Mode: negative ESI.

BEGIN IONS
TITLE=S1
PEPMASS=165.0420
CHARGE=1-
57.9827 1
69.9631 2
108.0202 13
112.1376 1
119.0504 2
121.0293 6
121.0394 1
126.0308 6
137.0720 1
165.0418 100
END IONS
[M-H]- of C6H6N4O2, probably 1-Methylxanthine, Cn1c(=O)[nH]c2nc[nH]c2c1=O. Likely class: Imidazopyrimidines. A better scan would help confirm this. Elutes at 131 s. Collision energy 30.
Candidates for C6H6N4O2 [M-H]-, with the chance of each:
- 1-Methylxanthine, Cn1c(=O)[nH]c2nc[nH]c2c1=O: 0.81
- not listed: 0.19

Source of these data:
Acquired on: Thermo Scientific Q Exactive Plus
